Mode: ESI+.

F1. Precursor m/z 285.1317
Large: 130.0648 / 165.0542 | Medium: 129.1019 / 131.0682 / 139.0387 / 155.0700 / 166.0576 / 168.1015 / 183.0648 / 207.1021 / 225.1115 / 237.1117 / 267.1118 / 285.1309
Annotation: Losses from the precursor: C2H4O2 to 225.1115. Fragments with one fitting formula: 155.0700 C8H11O3+, 139.0387 C7H7O3+, 130.0648 C9H8N+, 129.1019 C6H13N2O+. Formula: undetermined. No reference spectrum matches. RT = 3.3 min

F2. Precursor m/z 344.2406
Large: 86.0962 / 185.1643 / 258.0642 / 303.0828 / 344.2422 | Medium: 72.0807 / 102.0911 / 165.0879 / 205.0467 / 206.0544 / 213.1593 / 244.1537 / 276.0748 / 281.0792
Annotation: Tentative composition C18H34NO5+. This scan alone may not settle the call. Some main peaks are unassigned, so the spectrum may be mixed. RT = 3.3 min

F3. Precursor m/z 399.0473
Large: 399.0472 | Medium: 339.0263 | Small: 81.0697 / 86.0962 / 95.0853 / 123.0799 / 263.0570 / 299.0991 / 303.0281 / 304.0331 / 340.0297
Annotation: Tentative composition C15H18Cl2N2NaO5+. This ion alone may not settle the call. RT = 3.3 min.
Fragment ions: 399.0472: precursor; 339.0263: C13H14Cl2N2NaO3+; 303.0281: C12H13Cl2N2O3+

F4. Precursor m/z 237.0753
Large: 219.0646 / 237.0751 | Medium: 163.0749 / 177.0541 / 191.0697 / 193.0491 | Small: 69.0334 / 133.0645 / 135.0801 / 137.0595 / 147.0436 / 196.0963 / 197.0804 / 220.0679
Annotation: Tentatively Radicinin, CC=Cc1cc2c(c(=O)o1)C(=O)C(O)C(C)O2 (C12H12O5, [M+H]+). Class: Organooxygen compounds. RT = 3.3 min.
Candidates for C12H12O5 [M+H]+, with the chance of each: Radicinin, CC=Cc1cc2c(c(=O)o1)C(=O)C(O)C(C)O2 63%; other 37%
Fragment ions: 237.0751: precursor; 219.0646: C12H11O4+; 193.0491: C10H9O4+; 191.0697: C11H11O3+; 177.0541: C10H9O3+; 163.0749: C10H11O2+; 147.0436: C9H7O2+; 137.0595: C8H9O2+; 135.0801: C9H11O+; 133.0645: C9H9O+; 69.0334: C4H5O+

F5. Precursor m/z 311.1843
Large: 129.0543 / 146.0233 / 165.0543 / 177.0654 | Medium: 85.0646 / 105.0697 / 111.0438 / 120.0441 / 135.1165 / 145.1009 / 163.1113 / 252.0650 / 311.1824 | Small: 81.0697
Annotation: Tentative composition C17H27O5+. This scan alone may not settle the call. RT = 3.3 min.
Fragment ions: 311.1824: precursor; 165.0543: C9H9O3+; 163.1113: C11H15O+; 145.1009: C11H13+; 135.1165: C10H15+; 129.0543: C6H9O3+; 111.0438: C6H7O2+; 105.0697: C8H9+; 85.0646: C5H9O+; 81.0697: C6H9+

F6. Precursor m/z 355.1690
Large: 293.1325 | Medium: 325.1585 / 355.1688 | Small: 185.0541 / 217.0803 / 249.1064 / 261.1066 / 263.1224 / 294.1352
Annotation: Tentative composition C12H24N6NaO5+. RT = 3.3 min.
Candidates for C12H24N6O5 [M+Na]+, with the chance of each: COCN(COC)c1nc(NCO)nc(N(COC)COC)n1 20%; COCNc1nc(N(CO)COC)nc(N(COC)COC)n1 15%; other 65%
Fragment ions: 355.1688: precursor; 325.1585: C11H22N6NaO4+; 293.1325: C10H18N6NaO3+; 263.1224: C9H16N6NaO2+; 249.1064: C8H14N6NaO2+

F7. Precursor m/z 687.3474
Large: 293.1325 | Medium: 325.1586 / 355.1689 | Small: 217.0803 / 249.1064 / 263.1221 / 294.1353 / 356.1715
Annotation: Likely formula C12H24N6O5 ([2M+Na]+, ion C24H48N12NaO10+). This ion alone may not settle the call. RT = 3.3 min.
Fragment ions: 217.0803: C7H10N6NaO+

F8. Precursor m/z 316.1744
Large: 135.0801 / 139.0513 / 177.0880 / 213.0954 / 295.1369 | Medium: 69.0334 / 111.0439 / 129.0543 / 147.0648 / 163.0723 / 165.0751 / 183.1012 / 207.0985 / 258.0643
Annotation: Tentative composition C15H26NO6+. RT = 3.3 min.
Fragment ions: 183.1012: C10H15O3+; 165.0751: C6H13O5+; 147.0648: C6H11O4+; 135.0801: C9H11O+; 129.0543: C6H9O3+; 111.0439: C6H7O2+; 69.0334: C4H5O+

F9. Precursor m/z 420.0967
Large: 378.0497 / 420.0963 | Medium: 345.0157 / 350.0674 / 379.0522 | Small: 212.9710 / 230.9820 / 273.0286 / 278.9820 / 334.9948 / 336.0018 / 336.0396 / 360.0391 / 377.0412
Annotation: Likely iron adduct ion: FeC18H24N2O6+. RT = 3.4 min

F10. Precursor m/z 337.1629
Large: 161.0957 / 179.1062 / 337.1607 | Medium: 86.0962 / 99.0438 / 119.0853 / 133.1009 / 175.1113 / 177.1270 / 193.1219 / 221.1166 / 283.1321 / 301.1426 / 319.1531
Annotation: Losses from the precursor: H2O to 319.1531, 2 H2O to 301.1426, 3 H2O to 283.1321, C6H10O5 to 175.1113. Fragments with one fitting formula: 133.1009 C10H13+, 119.0853 C9H11+, 99.0438 C5H7O2+, 86.0962 C5H12N+. Formula: undetermined. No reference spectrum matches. RT = 3.4 min

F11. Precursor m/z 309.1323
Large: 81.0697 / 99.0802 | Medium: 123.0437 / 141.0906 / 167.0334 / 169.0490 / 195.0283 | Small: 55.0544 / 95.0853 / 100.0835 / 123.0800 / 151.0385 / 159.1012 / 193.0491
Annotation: Tentatively 11-Hydroxycurvularin, CC1CCCC(O)CC(=O)c2c(O)cc(O)cc2CC(=O)O1 (C16H20O6, [M+H]+). RT = 3.4 min.
Candidates for C16H20O6 [M+H]+, with the chance of each: 11-Hydroxycurvularin, CC1CCCC(O)CC(=O)c2c(O)cc(O)cc2CC(=O)O1 68%; Curvulone C, CC1CCCC(CC(=O)c2c(O)cc(O)cc2CC(=O)O)O1 9%; Sumalactone D, CC(O)C1CCCCC(=O)c2c(O)cc(O)cc2CC(=O)O1 4%; other 19%
Fragment ions: 195.0283: C9H7O5+; 193.0491: C10H9O4+; 169.0490: C8H9O4+; 167.0334: C8H7O4+; 159.1012: C8H15O3+; 151.0385: C8H7O3+; 141.0906: C8H13O2+; 123.0800: C8H11O+; 123.0437: C7H7O2+; 99.0802: C6H11O+; 95.0853: C7H11+; 81.0697: C6H9+

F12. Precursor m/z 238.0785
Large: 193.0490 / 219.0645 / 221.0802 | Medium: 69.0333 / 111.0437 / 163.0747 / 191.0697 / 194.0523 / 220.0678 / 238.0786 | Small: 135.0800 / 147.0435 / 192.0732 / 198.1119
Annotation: Tentatively Radicinin, CC=Cc1cc2c(c(=O)o1)C(=O)C(O)C(C)O2 (C12H12O5, [M+H]+). What was isolated is the M+1 isotope of that ion. RT = 3.4 min

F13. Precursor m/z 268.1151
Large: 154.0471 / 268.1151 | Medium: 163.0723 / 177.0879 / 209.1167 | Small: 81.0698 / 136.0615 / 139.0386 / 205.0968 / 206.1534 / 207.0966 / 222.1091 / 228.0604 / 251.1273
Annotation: Likely formula C11H19NO5 ([M+Na]+, ion C11H19NNaO5+). Class: Carboxylic acids and derivatives. This ion alone may not settle the call. RT = 3.4 min.
Fragment ions: 268.1151: precursor; 222.1091: C10H17NNaO3+; 177.0879: C9H14NaO2+; 163.0723: C8H12NaO2+; 154.0471: C5H9NNaO3+; 139.0386: C7H7O3+; 81.0698: C6H9+

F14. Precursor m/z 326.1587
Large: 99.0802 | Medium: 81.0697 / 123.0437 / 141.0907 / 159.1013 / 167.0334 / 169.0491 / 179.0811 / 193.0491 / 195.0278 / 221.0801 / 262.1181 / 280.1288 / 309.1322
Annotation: Tentatively 11-Hydroxycurvularin, CC1CCCC(O)CC(=O)c2c(O)cc(O)cc2CC(=O)O1 (C16H20O6, [M+NH4]+). RT = 3.4 min.
Candidates for C16H20O6 [M+NH4]+, with the chance of each: 11-Hydroxycurvularin, CC1CCCC(O)CC(=O)c2c(O)cc(O)cc2CC(=O)O1 52%; Sumalactone A, CC(O)CC1CCCC(=O)c2c(O)cc(O)cc2CC(=O)O1 4%; Curvulone C, CC1CCCC(CC(=O)c2c(O)cc(O)cc2CC(=O)O)O1 3%; other 41%
Fragment ions: 309.1322: C16H21O6+; 221.0801: C12H13O4+; 195.0278: C9H7O5+; 193.0491: C10H9O4+; 169.0491: C8H9O4+; 167.0334: C8H7O4+; 159.1013: C8H15O3+; 141.0907: C8H13O2+; 123.0437: C7H7O2+; 99.0802: C6H11O+; 81.0697: C6H9+

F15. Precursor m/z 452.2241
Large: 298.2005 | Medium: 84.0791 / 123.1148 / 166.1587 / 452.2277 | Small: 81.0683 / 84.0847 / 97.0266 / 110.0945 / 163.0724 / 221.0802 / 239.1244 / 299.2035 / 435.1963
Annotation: Tentatively COC(=O)CCC(=O)OCCN1C(C)(C)CC(OC(=O)CCC(=O)OC)CC1(C)C (C21H35NO8, [M+Na]+). RT = 3.4 min.
Candidates for C21H35NO8 [M+Na]+, with the chance of each: COC(=O)CCC(=O)OCCN1C(C)(C)CC(OC(=O)CCC(=O)OC)CC1(C)C 51%; other 49%
Fragment ions: 452.2277: precursor; 435.1963: C21H32NaO8+; 298.2005: C16H28NO4+; 166.1587: C11H20N+

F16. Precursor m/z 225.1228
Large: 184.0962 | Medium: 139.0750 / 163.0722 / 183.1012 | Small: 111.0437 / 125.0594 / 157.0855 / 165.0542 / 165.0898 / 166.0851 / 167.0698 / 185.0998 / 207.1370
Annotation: Tentative composition C11H17N2O3+. RT = 3.4 min.
Fragment ions: 184.0962: C9H14NO3+; 183.1012: C10H15O3+; 167.0698: C9H11O3+; 139.0750: C8H11O2+; 125.0594: C7H9O2+

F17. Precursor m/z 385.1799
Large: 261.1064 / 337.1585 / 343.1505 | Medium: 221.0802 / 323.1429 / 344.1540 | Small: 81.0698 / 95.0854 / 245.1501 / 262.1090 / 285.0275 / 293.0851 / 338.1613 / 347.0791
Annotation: Tentative composition C13H26N6NaO6+. This scan alone may not settle the call. RT = 3.4 min.
Candidates for C13H26N6O6 [M+Na]+, with the chance of each: COCN(CO)c1nc(N(CO)COC)nc(N(COC)COC)n1 33%; COCN(COC)c1nc(N(CO)CO)nc(N(COC)COC)n1 6%; other 61%
Fragment ions: 337.1585: C12H22N6NaO4+; 323.1429: C11H20N6NaO4+; 261.1064: C8H15N5O5+•

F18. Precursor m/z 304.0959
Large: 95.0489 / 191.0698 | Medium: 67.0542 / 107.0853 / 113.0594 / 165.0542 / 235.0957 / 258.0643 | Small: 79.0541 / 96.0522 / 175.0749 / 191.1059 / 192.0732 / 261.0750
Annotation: Ranked ion formulas (unconfirmed): C19H14NO3+, score 0.55. If C19H14NO3+: main product ions: 165.0542 C9H9O3+, 95.0489 C6H7O+, 79.0541 C6H7+, 67.0542 C5H7+. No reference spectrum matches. RT = 3.4 min

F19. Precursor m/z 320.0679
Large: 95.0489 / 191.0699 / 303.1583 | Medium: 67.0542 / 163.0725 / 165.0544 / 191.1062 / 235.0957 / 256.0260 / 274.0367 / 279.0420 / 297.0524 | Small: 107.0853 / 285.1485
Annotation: Fragments with one fitting formula: 107.0853 C8H11+, 95.0489 C6H7O+, 67.0542 C5H7+. Formula: undetermined. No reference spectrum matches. RT = 3.4 min

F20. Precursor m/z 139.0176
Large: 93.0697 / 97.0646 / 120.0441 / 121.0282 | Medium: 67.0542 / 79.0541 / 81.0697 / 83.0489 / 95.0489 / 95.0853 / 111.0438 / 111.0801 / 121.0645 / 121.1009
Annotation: Formula: undetermined. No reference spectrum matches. RT = 3.4 min

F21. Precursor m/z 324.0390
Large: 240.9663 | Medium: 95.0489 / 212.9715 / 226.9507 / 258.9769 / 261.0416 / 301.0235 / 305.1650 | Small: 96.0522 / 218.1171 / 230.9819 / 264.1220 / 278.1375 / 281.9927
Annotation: Likely iron adduct ion: FeC12H16N2O5+. RT = 3.5 min

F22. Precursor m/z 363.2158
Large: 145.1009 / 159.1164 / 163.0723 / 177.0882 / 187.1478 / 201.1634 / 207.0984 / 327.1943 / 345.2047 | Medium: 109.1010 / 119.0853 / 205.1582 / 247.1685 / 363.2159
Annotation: Likely formula C21H30O5 ([M+H]+, ion C21H31O5+). RT = 3.5 min.
Fragment ions: 363.2159: precursor; 345.2047: C21H29O4+; 327.1943: C21H27O3+; 247.1685: C16H23O2+; 205.1582: C14H21O+; 201.1634: C15H21+; 187.1478: C14H19+; 159.1164: C12H15+; 145.1009: C11H13+; 119.0853: C9H11+; 109.1010: C8H13+

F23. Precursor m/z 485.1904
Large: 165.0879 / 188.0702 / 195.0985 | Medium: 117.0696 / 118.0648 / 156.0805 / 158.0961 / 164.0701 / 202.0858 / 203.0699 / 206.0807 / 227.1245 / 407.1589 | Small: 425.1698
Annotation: Tentative composition C25H29N2O8+. RT = 3.5 min.
Candidates for C25H28N2O8 [M+H]+, with the chance of each: CC(=O)OC(c1ccccc1)C(NC(=O)C1(N)CCC(O)(c2ccccc2)C1OC(C)=O)C(=O)O 17%; other 83%
Fragment ions: 425.1698: C23H25N2O6+; 407.1589: C23H23N2O5+; 206.0807: C11H12NO3+; 203.0699: C12H11O3+; 202.0858: C12H12NO2+; 188.0702: C11H10NO2+; 164.0701: C9H10NO2+; 158.0961: C11H12N+; 156.0805: C11H10N+; 118.0648: C8H8N+; 117.0696: C9H9+

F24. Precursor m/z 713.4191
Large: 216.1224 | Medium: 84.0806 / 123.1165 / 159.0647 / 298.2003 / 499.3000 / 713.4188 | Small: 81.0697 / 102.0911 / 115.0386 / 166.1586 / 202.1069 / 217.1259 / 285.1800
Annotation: Tentative composition C36H61N2O12+. RT = 3.5 min.
Fragment ions: 713.4188: precursor; 499.3000: C25H43N2O8+; 298.2003: C16H28NO4+; 285.1800: C14H25N2O4+; 216.1224: C10H18NO4+; 202.1069: C9H16NO4+; 166.1586: C11H20N+; 159.0647: C7H11O4+; 123.1165: C9H15+; 115.0386: C5H7O3+; 102.0911: C5H12NO+; 84.0806: C5H10N+; 81.0697: C6H9+

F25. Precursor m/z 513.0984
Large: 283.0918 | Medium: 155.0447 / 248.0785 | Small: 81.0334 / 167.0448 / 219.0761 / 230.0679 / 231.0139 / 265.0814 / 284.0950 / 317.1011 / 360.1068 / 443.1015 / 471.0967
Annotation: Likely formula C21H24N2O9S2 ([M+H]+, ion C21H25N2O9S2+). RT = 3.5 min.
Candidates for C21H24N2O9S2 [M+H]+, with the chance of each: Pretrichodermamide F, COc1ccc(C2SSC34CC5(O)C(O)C=CC(O)C5ON3C(=O)C2N(C)C4=O)c(O)c1OC 21%; other 79%
Fragment ions: 248.0785: C12H12N2O4+•; 219.0761: C11H11N2O3+; 167.0448: C7H7N2O3+; 155.0447: C6H7N2O3+

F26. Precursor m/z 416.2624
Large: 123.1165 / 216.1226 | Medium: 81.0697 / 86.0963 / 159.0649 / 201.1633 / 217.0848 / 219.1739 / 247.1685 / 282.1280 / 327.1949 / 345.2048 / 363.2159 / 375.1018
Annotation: Tentative composition C21H38NO7+. RT = 3.5 min.
Fragment ions: 363.2159: C21H31O5+; 345.2048: C21H29O4+; 327.1949: C21H27O3+; 219.1739: C15H23O+; 217.0848: C13H13O3+; 216.1226: C10H18NO4+; 201.1633: C15H21+; 159.0649: C7H11O4+; 123.1165: C9H15+; 81.0697: C6H9+

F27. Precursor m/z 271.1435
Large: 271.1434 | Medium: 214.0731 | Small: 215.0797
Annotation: [M+H]+ of C16H18N2O2, probably Quinolactacin A, CCC(C)C1N=C(O)c2c1n(C)c1ccccc1c2=O. Class: Quinolines and derivatives. RT = 3.5 min.
Candidates for C16H18N2O2 [M+H]+, with the chance of each: Quinolactacin A, CCC(C)C1N=C(O)c2c1n(C)c1ccccc1c2=O 89%; Quinolactacin E, CC(C)CC1NC(=O)c2c1n(C)c1ccccc1c2=O 3%; other 8%
Fragment ions: 271.1434: precursor; 214.0731: C12H10N2O2+•

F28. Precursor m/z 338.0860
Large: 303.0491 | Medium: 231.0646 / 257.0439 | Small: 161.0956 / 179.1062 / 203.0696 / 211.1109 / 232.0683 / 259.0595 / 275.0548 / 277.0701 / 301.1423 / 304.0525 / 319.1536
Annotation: Tentatively alternarian acid, COc1cc(O)c(C(=O)O)c(-c2c(C)cc(C(=O)O)oc2=O)c1 or a related isomer (C15H12O8, [M+NH4]+). RT = 3.5 min.
Candidates for C15H12O8 [M+NH4]+, with the chance of each: alternarian acid, COc1cc(O)c(C(=O)O)c(-c2c(C)cc(C(=O)O)oc2=O)c1 41%; COc1cc(O)cc(-c2c(C)cc(C(=O)O)oc2=O)c1C(=O)O 6%; COc1cc(O)c2c(=O)oc(C(=O)O)c(C(C)=CC(=O)O)c2c1 5%; COc1cc(O)c(C(=O)O)c(-c2c(C)cc(=O)oc2C(=O)O)c1 3%; other 45%
Fragment ions: 303.0491: C15H11O7+; 277.0701: C14H13O6+; 259.0595: C14H11O5+; 257.0439: C14H9O5+; 231.0646: C13H11O4+

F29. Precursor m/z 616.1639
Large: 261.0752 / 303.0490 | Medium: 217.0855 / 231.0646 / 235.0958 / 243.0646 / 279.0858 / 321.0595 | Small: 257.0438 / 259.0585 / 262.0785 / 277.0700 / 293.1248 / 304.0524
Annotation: Likely formula C29H26O14 ([M+NH4]+, ion C29H30NO14+). This scan alone may not settle the call. RT = 3.5 min.
Fragment ions: 321.0595: C15H13O8+; 303.0490: C15H11O7+; 279.0858: C14H15O6+; 277.0700: C14H13O6+; 261.0752: C14H13O5+; 257.0438: C14H9O5+; 243.0646: C14H11O4+; 235.0958: C13H15O4+; 231.0646: C13H11O4+; 217.0855: C13H13O3+

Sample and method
Mass spectrometer: Q Exactive
Method: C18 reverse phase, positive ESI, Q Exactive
Run type: pooled QC
Project: Chemical and Genetic Fungal Diversity
Repository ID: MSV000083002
